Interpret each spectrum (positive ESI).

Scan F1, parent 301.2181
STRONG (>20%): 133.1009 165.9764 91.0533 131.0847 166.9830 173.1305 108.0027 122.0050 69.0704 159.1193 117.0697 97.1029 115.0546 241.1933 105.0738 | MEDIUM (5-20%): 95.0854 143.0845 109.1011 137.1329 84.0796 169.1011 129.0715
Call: Precursor loses C2H4O2 to 241.1933. Fragments with one fitting formula: 169.1011 C13H13+, 137.1329 C10H17+, 133.1009 C10H13+, 117.0697 C9H9+, 115.0546 C9H7+, 109.1011 C8H13+, 95.0854 C7H11+, 91.0533 C7H7+, 84.0796 C5H10N+, 69.0704 C5H9+. Possible markers: 91.0533 (benzyl or tropylium), 84.0796 (lysine or pipecolate immonium). No formula scored well. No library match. tR 579 s.

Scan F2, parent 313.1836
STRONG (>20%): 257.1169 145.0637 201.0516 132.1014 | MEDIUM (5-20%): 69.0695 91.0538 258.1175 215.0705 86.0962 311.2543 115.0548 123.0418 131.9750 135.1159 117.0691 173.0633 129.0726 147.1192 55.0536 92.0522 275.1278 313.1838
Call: Precursor loses C4H8 to 257.1169. Fragments with one fitting formula: 135.1159 C10H15+, 91.0538 C7H7+, 86.0962 C5H12N+, 69.0695 C5H9+, 55.0536 C4H7+. Possible markers: 91.0538 (benzyl or tropylium). No formula scored well. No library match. tR 567 s.

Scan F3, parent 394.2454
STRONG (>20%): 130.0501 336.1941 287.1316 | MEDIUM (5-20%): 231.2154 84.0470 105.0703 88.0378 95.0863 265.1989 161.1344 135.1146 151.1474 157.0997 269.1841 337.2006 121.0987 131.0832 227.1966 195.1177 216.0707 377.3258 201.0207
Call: Precursor loses C5H7NO3 to 265.1989. Fragments with one fitting formula: 151.1474 C11H19+, 130.0501 C5H8NO3+, 105.0703 C8H9+, 95.0863 C7H11+. No formula scored well. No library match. tR 595 s.

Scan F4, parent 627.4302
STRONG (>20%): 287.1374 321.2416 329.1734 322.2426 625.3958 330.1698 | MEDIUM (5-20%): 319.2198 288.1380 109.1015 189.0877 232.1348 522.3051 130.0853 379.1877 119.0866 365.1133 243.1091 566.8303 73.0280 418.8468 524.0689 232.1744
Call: Fragments with one fitting formula: 109.1015 C8H13+, 73.0280 C3H5O2+. No formula scored well. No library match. tR 592 s.

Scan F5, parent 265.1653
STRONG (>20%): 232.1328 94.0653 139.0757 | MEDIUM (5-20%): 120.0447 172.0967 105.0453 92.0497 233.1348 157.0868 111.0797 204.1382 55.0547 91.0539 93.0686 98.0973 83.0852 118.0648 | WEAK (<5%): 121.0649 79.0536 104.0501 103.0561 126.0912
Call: Fragments with one fitting formula: 118.0648 C8H8N+, 98.0973 C6H12N+, 94.0653 C6H8N+, 92.0497 C6H6N+, 91.0539 C7H7+, 83.0852 C6H11+, 55.0547 C4H7+. No formula scored well. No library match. tR 565 s.

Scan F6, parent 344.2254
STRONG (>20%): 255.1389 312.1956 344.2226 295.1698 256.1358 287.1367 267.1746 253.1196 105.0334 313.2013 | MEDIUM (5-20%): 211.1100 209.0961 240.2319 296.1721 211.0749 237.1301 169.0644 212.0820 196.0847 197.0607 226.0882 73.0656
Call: Likely formula C21H29NO3 ([M+H]+, ion C21H30NO3+). Estimated probability 0.87. tR 594 s.
Fragment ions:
- 73.0656: C4H9O+
- 105.0334: C7H5O+
- 169.0644: C12H9O+
- 211.1100: C15H15O+
- 212.0820: C14H12O2+•
- 255.1389: C17H19O2+
- 267.1746: C19H23O+
- 295.1698: C20H23O2+
- 312.1956: C20H26NO2+
- 344.2226: precursor

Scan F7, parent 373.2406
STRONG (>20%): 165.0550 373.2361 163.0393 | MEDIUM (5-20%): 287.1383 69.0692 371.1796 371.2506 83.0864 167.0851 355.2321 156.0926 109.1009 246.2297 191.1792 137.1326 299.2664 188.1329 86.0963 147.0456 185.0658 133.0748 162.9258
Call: Likely formula C23H32O4 ([M+H]+, ion C23H33O4+). Estimated probability 0.82. tR 583 s.
Fragment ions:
- 69.0692: C5H9+
- 83.0864: C6H11+
- 109.1009: C8H13+
- 137.1326: C10H17+
- 163.0393: C9H7O3+
- 165.0550: C9H9O3+
- 167.0851: C13H11+
- 191.1792: C14H23+
- 373.2361: precursor

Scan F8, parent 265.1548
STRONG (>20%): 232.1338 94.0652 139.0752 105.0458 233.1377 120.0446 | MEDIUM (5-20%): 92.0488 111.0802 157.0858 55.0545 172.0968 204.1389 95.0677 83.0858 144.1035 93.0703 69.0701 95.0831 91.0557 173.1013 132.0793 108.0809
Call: Fragments with one fitting formula: 108.0809 C7H10N+, 94.0652 C6H8N+, 93.0703 C7H9+, 92.0488 C6H6N+, 83.0858 C6H11+, 69.0701 C5H9+, 55.0545 C4H7+. No formula scored well. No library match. tR 568 s.

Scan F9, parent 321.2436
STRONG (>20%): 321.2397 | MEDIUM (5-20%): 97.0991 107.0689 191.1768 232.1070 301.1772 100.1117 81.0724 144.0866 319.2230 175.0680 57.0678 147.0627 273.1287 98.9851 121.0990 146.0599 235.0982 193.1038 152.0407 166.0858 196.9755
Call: Ion formula C18H34NaO3+; adduct and structure open. This ion alone may not settle the call. tR 587 s.

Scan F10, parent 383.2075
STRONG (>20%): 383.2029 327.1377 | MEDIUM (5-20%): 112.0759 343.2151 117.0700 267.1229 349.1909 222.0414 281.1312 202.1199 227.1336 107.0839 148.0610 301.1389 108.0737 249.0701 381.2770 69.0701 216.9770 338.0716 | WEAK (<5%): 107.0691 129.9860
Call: Ion formula C18H32NaO7+; adduct and structure open. This ion alone may not settle the call. tR 535 s.

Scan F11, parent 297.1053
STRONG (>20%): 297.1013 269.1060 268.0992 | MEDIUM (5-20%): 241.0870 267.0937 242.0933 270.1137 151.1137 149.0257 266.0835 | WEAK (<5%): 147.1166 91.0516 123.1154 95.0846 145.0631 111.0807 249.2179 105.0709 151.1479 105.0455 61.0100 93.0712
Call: Best ion formula, uncertain: C20H13N2O+. Estimated probability 0.59. tR 544 s.
Fragment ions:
- 105.0455: C6H5N2+
- 241.0870: C18H11N+•
- 266.0835: C19H10N2+•
- 268.0992: C19H12N2+•
- 269.1060: C19H13N2+
- 297.1013: precursor

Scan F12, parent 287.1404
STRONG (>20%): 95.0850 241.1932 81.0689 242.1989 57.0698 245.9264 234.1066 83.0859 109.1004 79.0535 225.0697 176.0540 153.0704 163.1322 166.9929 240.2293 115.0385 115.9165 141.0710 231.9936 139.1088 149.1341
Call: Ion formula C14H20N2NaO3+; adduct and structure open. This ion alone may not settle the call. tR 572 s.

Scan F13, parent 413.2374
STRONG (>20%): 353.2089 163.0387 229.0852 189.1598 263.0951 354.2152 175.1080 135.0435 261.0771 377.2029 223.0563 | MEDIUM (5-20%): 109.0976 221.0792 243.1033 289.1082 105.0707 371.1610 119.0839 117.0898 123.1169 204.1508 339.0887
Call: Best ion formula, uncertain: C25H33O5+. tR 585 s.

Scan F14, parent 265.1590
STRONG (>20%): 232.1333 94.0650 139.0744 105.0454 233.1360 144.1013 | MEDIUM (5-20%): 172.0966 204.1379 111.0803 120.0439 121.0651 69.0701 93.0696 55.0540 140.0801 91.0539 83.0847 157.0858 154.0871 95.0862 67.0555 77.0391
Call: Ion formula C14H21N2O3+; adduct and structure open. Class: Benzene and substituted derivatives. Estimated probability 1.00. tR 532 s.
Fragment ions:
- 55.0540: C4H7+
- 69.0701: C5H9+
- 77.0391: C6H5+
- 83.0847: C6H11+
- 91.0539: C7H7+
- 93.0696: C7H9+
- 94.0650: C6H8N+
- 95.0862: C7H11+
- 105.0454: C6H5N2+
- 111.0803: C7H11O+
- 120.0439: C7H6NO+
- 121.0651: C8H9O+
- 139.0744: C8H11O2+
- 144.1013: C7H14NO2+
- 157.0858: C8H13O3+
- 172.0966: C8H14NO3+
- 204.1379: C13H18NO+

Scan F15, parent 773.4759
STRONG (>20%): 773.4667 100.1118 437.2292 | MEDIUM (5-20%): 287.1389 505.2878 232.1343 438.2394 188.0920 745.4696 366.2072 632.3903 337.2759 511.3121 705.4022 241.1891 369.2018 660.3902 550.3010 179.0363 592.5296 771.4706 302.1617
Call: Precursor loses CO to 745.4696, C5H8 to 705.4022. Fragments with one fitting formula: 100.1118 C6H14N+. No formula scored well. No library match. tR 595 s.

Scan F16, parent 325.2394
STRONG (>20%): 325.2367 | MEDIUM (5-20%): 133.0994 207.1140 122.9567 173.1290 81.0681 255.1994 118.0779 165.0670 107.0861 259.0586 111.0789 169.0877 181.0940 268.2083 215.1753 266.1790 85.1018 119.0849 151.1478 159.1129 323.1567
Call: Best ion formula, uncertain: C19H33O4+. This spectrum alone may not be enough to confirm it. tR 573 s.

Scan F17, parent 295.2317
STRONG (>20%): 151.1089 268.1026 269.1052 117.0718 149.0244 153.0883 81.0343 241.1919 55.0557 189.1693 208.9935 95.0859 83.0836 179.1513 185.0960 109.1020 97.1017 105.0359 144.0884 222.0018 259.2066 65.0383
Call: Best ion formula, uncertain: C18H31O3+. This scan alone may not settle the call. Much of the strong signal is not assigned to this ion. tR 553 s.

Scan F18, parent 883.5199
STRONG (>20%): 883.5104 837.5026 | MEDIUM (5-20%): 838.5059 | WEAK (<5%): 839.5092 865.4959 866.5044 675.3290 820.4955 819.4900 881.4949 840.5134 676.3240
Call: Precursor loses H2O to 865.4959, CH2O2 to 837.5026. No formula scored well. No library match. tR 519 s.

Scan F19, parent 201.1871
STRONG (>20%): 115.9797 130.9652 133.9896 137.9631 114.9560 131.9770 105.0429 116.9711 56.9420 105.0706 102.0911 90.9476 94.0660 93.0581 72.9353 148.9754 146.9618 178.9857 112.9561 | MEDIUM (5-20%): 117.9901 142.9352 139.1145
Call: Best ion formula, uncertain: C12H25O2+. Much of the strong signal is not assigned to this ion. tR 561 s.

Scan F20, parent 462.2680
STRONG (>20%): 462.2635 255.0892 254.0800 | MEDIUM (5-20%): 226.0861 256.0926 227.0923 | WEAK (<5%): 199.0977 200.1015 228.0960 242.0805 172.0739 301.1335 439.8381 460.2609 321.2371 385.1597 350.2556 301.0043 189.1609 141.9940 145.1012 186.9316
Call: Best ion formula, uncertain: C29H36NO4+. Estimated probability 0.60. tR 556 s.
Fragment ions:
- 145.1012: C11H13+
- 199.0977: C13H13NO+•
- 226.0861: C14H12NO2+
- 242.0805: C14H12NO3+
- 254.0800: C15H12NO3+
- 255.0892: C15H13NO3+•
Chance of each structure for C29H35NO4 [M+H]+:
- CC1CCC2C(C)(C)C(O)CCC2(C)C12Cc1c(O)cc3c(c1O2)CN(c1ccccc1)C3=O (in silico) 0.12
- not listed 0.88

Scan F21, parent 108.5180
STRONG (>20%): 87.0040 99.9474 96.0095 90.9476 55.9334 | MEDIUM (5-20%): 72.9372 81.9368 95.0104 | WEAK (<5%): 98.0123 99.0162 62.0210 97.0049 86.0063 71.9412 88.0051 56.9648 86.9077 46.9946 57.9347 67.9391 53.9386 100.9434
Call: Reads as inorganic or metal-containing ion. Estimated probability 0.80. tR 554 s.

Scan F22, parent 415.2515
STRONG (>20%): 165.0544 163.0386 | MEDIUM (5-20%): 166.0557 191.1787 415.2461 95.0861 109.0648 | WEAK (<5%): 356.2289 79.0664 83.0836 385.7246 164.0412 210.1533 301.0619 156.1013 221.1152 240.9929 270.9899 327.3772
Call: Best ion formula, uncertain: C25H35O5+. This scan alone may not settle the call. Estimated probability 0.82. tR 541 s.
Fragment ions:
- 95.0861: C7H11+
- 109.0648: C7H9O+
- 163.0386: C9H7O3+
- 165.0544: C9H9O3+
- 191.1787: C14H23+
- 415.2461: precursor
Chance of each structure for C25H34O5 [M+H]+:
- CC(=O)OCc1cc(O)c(CC=C(C)CCC=C(C)CCC=C(C)C)c(O)c1C=O (in silico) 0.09
- CC(=O)OCc1cc(O)c2c(c1C=O)OC1(C2)C(C)CCC2C(C)(C)CCCC21C (in silico) 0.03
- not listed 0.88

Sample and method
MS platform: Xevo G2 Q-Tof
Sample: run type: medium control; treatment: SAHA (HDAC inhibitor)
Title: Stachybotrys at
Repository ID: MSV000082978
